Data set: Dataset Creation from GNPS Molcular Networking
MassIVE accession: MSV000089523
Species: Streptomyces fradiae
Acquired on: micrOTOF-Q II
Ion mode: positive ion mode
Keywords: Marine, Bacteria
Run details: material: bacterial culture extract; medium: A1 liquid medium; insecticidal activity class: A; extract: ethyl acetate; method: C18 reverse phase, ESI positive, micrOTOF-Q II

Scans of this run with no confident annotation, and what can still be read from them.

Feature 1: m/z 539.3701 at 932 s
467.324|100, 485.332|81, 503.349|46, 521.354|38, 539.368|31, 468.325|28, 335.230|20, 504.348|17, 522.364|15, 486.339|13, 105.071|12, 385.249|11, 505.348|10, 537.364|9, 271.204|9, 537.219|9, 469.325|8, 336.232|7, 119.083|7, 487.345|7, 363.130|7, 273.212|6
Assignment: Best ion formula, uncertain: C29H51N2O7+. (p = 0.57).
Peak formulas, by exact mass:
- 105.071 = C8H9+
- 119.083 = C9H11+
- 271.204 = C19H27O+
- 335.230 = C19H31N2O3+
- 467.324 = C29H43N2O3+ loss of H8O4
- 485.332 = C29H45N2O4+ loss of 3 H2O
- 486.339 = C26H48NO7+ loss of C3H3N
- 503.349 = C29H47N2O5+ loss of 2 H2O
- 521.354 = C29H49N2O6+ loss of H2O

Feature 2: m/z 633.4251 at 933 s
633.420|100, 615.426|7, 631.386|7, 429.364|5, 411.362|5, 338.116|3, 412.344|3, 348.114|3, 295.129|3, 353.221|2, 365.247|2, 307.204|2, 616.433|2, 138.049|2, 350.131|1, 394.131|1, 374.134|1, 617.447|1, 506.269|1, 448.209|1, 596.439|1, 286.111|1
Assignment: Best ion formula, uncertain: C37H58N2NaO5+. Another ion of the same compound would help confirm this.

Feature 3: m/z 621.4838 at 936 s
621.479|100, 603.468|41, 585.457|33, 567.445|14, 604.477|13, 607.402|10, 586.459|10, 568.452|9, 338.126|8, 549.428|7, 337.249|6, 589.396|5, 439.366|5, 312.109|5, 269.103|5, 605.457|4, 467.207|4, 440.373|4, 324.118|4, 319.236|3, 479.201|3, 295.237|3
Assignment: Best ion formula, uncertain: C36H65N2O6+. (p = 0.82).
Structure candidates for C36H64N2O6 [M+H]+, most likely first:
- 15% CC(CCC(=O)O)C1CCC2C3C(O)CC4CC(OC(=O)CCCCCCCCCNCCN)CCC4(C)C3CC(O)C12C
- 85% none of these
Peak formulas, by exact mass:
- 269.103 = C13H17O6+
- 319.236 = C19H31N2O2+
- 440.373 = C26H50NO4+
- 549.428 = C32H57N2O5+ loss of C4H8O
- 567.445 = C36H59N2O3+ loss of 3 H2O
- 568.452 = C33H62NO6+ loss of C3H3N
- 585.457 = C36H61N2O4+ loss of 2 H2O
- 603.468 = C36H63N2O5+ loss of H2O
- 605.457 = C35H61N2O6+ loss of CH4
- 621.479 = precursor
